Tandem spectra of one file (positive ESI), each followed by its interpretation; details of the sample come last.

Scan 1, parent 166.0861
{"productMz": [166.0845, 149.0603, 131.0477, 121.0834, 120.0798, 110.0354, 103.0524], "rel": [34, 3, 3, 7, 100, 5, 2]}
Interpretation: [M+H]+ of C9H11NO2; best candidate, uncertain: Phenylalanine, NC(Cc1ccccc1)C(=O)O. Class: Carboxylic acids and derivatives. tR 32 s.
Candidates for C9H11NO2 [M+H]+, with the chance of each: 0.52 Phenylalanine, NC(Cc1ccccc1)C(=O)O | 0.48 none of these
Fragment ions: 120.0798: C8H10N+ | 166.0845: precursor

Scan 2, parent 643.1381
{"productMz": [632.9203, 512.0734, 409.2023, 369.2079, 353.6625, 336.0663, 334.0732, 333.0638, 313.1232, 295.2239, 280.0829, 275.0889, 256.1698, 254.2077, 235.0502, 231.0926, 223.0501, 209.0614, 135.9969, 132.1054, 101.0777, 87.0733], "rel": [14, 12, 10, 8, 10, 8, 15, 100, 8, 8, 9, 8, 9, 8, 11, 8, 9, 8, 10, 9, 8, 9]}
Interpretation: Likely Sulfadimethoxine, COc1cc(NS(=O)(=O)c2ccc(N)cc2)nc(OC)n1 or a close isomer (C12H14N4O4S, [2M+Na]+). Class: Benzene and substituted derivatives. This ion alone may not settle the call. tR 172 s.

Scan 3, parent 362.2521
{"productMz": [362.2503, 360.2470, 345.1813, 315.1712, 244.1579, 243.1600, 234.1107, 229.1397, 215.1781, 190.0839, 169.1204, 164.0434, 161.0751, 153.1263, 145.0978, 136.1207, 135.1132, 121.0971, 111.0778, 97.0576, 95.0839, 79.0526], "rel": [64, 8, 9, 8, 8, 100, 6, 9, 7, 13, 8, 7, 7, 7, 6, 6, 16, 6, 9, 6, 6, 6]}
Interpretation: Ion formula probably C18H36NO6+. The call may need more than this one scan. tR 164 s.
Fragment ions: 153.1263: C10H17O+ | 215.1781: C16H23+ | 243.1600: C16H21NO+•

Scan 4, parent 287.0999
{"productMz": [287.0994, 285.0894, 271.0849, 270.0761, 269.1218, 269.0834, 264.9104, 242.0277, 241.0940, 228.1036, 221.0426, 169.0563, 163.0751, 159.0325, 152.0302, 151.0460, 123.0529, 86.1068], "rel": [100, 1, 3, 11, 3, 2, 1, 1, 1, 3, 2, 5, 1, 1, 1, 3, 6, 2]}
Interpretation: The ion is C13H16N2NaO4+. tR 101 s.

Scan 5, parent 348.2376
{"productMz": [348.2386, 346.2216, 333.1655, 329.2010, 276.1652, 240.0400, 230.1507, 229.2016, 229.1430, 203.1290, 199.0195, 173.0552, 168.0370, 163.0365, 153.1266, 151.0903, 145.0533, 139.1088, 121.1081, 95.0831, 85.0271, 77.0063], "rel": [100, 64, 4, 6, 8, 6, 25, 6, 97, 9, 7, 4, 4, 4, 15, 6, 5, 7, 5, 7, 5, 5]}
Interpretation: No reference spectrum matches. Ranked ion formulas (unconfirmed): C17H34NO6+, score 0.59. If C17H34NO6+: main product ions: 229.1430 C12H21O4+, 153.1266 C10H17O+, 85.0271 C4H5O2+. tR 157 s.

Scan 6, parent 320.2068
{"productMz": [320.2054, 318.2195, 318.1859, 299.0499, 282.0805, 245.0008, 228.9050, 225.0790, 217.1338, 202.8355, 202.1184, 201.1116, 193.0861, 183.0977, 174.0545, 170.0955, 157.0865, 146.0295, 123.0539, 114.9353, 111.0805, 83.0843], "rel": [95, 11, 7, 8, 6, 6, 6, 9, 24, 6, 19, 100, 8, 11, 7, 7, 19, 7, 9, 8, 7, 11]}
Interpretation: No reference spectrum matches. Ranked ion formulas (unconfirmed): C15H30NO6+, score 0.16. Low-mass fragments fit 170.0955 C12H12N+, 111.0805 C7H11O+, 83.0843 C6H11+. tR 134 s.

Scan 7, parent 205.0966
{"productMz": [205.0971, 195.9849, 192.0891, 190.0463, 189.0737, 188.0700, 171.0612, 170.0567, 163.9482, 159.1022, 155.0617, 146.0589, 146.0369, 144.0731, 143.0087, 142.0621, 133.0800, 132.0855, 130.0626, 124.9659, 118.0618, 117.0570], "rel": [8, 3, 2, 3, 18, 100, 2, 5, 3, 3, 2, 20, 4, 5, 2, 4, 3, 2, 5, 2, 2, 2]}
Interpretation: Likely Tryptophan, NC(Cc1c[nH]c2ccccc12)C(=O)O (C11H12N2O2, [M+H]+). Class: Indoles and derivatives. This scan alone may not settle the call. tR 51 s.
Candidates for C11H12N2O2 [M+H]+, with the chance of each: 0.87 Tryptophan, NC(Cc1c[nH]c2ccccc12)C(=O)O | 0.13 none of these
Fragment ions: 146.0589: C9H8NO+ | 188.0700: C11H10NO2+ | 205.0971: precursor

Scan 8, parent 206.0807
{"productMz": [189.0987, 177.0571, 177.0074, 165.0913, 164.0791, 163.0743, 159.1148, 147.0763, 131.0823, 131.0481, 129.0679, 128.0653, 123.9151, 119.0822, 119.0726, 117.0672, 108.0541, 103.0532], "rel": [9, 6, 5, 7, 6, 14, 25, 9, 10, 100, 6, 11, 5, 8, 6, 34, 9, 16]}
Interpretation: Ion formula probably C11H12NO3+. tR 159 s.
Fragment ions: 103.0532: C8H7+ | 131.0481: C9H7O+ | 163.0743: C10H11O2+

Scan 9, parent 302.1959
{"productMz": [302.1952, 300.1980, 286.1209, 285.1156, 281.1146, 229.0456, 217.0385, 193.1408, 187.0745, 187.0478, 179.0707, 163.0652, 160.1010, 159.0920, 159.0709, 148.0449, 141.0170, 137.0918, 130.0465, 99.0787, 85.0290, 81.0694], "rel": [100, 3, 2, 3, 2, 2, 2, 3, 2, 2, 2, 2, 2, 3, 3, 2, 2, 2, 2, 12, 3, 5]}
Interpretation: Ion formula probably C15H28NO5+. tR 144 s.

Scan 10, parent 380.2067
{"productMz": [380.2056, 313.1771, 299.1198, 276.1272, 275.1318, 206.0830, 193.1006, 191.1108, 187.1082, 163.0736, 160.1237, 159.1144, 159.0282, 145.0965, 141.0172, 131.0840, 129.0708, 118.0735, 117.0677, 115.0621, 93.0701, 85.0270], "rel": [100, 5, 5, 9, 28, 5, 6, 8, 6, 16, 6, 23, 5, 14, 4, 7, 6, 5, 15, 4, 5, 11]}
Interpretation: Ion formula probably C20H30NO6+. This scan alone may not settle the call. tR 160 s.

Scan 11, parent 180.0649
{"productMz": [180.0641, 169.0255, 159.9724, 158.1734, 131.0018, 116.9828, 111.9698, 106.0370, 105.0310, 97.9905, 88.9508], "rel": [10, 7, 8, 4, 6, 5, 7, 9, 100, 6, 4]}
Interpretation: Ion formula probably C9H10NO3+. This scan alone may not settle the call. Much of the strong signal is not assigned to this ion. tR 97 s.

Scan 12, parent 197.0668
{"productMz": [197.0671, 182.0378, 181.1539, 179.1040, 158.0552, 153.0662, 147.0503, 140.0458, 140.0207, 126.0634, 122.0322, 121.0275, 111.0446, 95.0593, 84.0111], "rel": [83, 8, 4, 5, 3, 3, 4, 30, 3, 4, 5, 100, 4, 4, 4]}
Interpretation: Likely formula C7H8N4O3 ([M+H]+, ion C7H9N4O3+). tR 49 s.

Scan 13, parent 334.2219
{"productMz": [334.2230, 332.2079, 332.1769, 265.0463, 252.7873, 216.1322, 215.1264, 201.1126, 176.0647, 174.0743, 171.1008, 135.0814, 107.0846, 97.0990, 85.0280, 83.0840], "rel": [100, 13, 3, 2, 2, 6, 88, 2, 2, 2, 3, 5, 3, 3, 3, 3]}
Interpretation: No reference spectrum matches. Ranked ion formulas (unconfirmed): C16H32NO6+, score 0.90. If right, neutral C16H31NO6, [M+H]+. tR 148 s.

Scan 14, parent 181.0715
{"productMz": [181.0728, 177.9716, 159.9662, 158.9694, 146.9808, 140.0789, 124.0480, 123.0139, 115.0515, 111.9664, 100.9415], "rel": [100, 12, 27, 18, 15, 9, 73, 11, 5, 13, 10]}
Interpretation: The ion is C7H9N4O2+. This scan alone may not settle the call. Much of the strong signal is not assigned to this ion. tR 51 s.

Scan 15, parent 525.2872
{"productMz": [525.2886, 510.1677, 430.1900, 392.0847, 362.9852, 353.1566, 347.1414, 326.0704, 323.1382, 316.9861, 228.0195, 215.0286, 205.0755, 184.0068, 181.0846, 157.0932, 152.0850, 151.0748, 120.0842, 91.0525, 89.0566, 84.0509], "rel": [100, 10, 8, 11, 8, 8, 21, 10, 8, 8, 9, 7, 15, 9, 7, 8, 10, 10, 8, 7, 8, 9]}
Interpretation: The ion is C22H46NaO12+. This ion alone may not settle the call. tR 152 s.

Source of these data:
Source: Homo sapiens
Mass spectrometer: maXis
Method: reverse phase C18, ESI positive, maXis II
Extract: methanol-water (1:1)
Clinical group: healthy
Material: feces
Study: twin study
